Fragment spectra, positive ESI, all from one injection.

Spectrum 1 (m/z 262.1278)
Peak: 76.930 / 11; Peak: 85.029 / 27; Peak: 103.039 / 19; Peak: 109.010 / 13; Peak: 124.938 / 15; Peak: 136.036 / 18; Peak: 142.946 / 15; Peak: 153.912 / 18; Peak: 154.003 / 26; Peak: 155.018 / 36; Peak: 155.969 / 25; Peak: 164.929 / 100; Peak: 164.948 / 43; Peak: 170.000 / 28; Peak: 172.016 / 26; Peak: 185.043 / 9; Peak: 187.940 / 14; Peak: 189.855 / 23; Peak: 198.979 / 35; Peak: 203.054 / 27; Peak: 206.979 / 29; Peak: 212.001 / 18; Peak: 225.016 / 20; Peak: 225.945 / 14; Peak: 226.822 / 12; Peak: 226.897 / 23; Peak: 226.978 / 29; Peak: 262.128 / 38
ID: Ion formula probably C11H20NO6+. A better scan would help confirm this. Some main peaks are unassigned, so the spectrum may be mixed. Elutes at 151 s.

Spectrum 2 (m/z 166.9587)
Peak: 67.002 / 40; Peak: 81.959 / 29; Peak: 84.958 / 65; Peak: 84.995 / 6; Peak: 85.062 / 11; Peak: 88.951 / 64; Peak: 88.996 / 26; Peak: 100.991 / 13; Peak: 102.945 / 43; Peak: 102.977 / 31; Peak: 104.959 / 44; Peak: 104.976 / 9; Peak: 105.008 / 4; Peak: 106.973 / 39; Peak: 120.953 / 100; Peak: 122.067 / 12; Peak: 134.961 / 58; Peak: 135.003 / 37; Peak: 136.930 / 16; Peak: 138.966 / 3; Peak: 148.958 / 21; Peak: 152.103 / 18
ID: Likely inorganic or metal-containing ion. Estimated probability 0.65. Elutes at 162 s.

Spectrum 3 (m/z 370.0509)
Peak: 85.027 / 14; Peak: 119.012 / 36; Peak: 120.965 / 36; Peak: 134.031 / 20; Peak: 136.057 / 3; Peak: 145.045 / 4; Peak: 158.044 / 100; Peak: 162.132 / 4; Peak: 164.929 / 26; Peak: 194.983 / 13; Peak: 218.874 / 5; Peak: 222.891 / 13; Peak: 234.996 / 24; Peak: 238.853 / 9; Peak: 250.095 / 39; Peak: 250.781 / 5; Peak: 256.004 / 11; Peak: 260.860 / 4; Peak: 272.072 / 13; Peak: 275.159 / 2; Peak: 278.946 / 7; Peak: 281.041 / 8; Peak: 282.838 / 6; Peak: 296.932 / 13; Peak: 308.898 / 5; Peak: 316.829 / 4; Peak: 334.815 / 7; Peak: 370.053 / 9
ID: Tentatively adenosine 5'-monophosphate, Nc1ncnc2c1ncn2C1OC(COP(=O)(O)O)C(O)C1O (C10H14N5O7P, [M+Na]+). Class: Purine nucleotides. Estimated probability 0.64. Elutes at 129 s.
Candidates for C10H14N5O7P [M+Na]+, with the chance of each: adenosine 5'-monophosphate, Nc1ncnc2c1ncn2C1OC(COP(=O)(O)O)C(O)C1O 64% | 3'-AMP, Nc1ncnc2c1ncn2C1OC(CO)C(OP(=O)(O)O)C1O 3% | something else 33%

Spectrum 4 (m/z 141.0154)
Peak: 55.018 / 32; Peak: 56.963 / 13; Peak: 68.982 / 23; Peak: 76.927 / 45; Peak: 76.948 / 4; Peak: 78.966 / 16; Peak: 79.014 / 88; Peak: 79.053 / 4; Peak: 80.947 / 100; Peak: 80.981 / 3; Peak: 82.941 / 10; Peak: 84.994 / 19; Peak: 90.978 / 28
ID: Likely inorganic or metal-containing ion. Estimated probability 0.65. Elutes at 163 s.

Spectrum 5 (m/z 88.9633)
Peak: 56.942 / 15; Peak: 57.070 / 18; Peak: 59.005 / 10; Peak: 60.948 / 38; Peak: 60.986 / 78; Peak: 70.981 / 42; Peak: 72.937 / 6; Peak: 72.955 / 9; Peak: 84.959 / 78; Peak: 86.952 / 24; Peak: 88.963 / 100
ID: Likely inorganic or metal-containing ion. Estimated probability 0.80. Elutes at 224 s.

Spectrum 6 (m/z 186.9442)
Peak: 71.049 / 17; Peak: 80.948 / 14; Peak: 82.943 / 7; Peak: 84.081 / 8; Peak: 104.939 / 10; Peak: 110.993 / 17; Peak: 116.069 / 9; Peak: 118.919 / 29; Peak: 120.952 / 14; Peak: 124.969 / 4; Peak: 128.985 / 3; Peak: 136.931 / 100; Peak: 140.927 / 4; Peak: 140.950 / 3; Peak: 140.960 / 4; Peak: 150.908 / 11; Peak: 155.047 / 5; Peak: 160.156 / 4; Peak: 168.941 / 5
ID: Likely inorganic or metal-containing ion. Estimated probability 0.65. Elutes at 130 s.

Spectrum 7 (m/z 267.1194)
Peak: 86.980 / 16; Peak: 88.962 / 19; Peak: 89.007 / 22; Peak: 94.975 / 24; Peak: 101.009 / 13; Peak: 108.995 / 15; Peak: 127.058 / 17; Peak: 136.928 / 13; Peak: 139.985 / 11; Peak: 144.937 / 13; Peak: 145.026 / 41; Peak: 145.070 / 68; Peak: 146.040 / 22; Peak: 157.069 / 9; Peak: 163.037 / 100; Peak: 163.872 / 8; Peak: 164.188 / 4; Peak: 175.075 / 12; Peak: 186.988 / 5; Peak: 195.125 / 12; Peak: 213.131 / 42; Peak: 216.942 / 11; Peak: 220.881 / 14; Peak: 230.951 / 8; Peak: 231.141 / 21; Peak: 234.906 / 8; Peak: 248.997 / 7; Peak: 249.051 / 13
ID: Ion formula probably C12H20NaO5+. Another ion of the same compound would help confirm this. Some main peaks are unassigned, so the spectrum may be mixed. Elutes at 227 s.

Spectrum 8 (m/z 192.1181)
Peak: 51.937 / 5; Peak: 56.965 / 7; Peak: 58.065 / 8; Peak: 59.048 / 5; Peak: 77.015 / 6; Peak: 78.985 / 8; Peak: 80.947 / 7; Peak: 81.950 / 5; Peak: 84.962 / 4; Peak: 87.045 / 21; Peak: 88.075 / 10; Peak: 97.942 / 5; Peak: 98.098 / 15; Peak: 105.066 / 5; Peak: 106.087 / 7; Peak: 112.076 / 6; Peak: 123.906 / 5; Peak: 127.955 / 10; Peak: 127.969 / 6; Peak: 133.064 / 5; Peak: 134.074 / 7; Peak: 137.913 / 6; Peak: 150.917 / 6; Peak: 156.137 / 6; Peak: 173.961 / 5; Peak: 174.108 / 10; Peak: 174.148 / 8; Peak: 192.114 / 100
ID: Precursor loses H2O to 174.108. No confident formula. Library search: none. Elutes at 205 s.

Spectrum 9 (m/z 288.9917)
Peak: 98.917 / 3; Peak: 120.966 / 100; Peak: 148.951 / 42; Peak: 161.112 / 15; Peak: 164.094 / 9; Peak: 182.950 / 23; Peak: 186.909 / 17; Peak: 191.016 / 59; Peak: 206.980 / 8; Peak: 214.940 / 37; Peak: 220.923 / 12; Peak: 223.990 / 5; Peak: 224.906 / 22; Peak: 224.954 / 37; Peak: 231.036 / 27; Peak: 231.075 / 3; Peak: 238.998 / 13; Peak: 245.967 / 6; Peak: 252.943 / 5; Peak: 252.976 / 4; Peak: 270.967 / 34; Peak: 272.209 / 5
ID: Likely inorganic or metal-containing ion. Estimated probability 0.65. Elutes at 146 s.

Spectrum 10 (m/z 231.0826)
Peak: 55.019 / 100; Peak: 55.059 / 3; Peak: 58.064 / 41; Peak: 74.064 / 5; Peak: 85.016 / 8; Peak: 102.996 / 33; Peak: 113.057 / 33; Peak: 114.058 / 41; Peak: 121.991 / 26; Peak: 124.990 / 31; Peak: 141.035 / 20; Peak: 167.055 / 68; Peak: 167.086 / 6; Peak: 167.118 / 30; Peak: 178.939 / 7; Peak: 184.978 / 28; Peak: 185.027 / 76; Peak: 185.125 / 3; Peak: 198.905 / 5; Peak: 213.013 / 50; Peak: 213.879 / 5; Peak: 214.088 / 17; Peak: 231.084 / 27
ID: No confident formula. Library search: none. Elutes at 164 s.

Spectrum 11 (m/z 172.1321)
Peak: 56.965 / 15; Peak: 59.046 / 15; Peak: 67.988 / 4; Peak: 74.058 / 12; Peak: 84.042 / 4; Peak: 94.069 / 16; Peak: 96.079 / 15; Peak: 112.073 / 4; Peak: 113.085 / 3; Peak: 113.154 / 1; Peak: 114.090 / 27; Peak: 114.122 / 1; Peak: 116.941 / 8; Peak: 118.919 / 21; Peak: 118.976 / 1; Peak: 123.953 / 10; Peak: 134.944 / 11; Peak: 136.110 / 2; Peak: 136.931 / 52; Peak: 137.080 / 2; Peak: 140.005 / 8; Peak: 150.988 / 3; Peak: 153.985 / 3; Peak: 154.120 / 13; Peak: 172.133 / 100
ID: Ion formula probably C9H18NO2+. Some main peaks are unassigned, so the spectrum may be mixed. Elutes at 127 s.

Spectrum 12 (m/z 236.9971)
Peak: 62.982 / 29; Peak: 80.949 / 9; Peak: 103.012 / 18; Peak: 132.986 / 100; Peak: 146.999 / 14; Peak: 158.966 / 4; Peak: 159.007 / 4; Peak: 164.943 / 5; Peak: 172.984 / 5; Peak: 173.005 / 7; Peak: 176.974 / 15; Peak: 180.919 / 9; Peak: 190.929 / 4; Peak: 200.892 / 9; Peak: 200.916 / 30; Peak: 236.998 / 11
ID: Likely inorganic or metal-containing ion. Estimated probability 0.80. Elutes at 137 s.

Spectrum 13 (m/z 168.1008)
Peak: 59.049 / 14 (C3H7O+); Peak: 86.936 / 10; Peak: 89.062 / 9; Peak: 102.948 / 6; Peak: 110.060 / 100 (C6H8NO+ (C3H6O lost)); Peak: 118.961 / 6; Peak: 119.007 / 10; Peak: 121.986 / 5; Peak: 122.928 / 10; Peak: 132.026 / 3; Peak: 136.931 / 28; Peak: 149.903 / 7; Peak: 149.970 / 6; Peak: 168.101 / 95 (C9H14NO2+ precursor)
ID: The ion is C9H14NO2+. A better scan would help confirm this. Estimated probability 0.97. Elutes at 161 s.

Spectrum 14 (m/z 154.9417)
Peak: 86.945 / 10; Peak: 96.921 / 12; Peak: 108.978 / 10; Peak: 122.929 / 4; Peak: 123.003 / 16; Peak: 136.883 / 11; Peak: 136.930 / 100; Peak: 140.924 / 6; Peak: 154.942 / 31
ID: Likely inorganic or metal-containing ion. Estimated probability 0.80. Elutes at 134 s.

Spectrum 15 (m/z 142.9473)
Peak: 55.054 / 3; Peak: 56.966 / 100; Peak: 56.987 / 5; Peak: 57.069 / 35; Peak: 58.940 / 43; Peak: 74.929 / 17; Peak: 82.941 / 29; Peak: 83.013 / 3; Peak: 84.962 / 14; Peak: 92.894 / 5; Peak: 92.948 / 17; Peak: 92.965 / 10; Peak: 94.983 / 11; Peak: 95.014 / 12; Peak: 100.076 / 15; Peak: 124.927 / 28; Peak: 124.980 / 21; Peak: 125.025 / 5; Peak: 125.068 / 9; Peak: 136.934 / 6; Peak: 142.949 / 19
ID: Likely inorganic or metal-containing ion. Estimated probability 0.65. Elutes at 225 s.

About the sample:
Organism or sample type: Mus musculus
Acquired on: 6545 Q-TOF LC/MS
Health: healthy
Treatment: untreated
Extract: chloroform-methanol-water (1:3:1)
Latitude and longitude as deposited: 40.00 N, 83.02 W
Material: bronchoalveolar lavage fluid
Data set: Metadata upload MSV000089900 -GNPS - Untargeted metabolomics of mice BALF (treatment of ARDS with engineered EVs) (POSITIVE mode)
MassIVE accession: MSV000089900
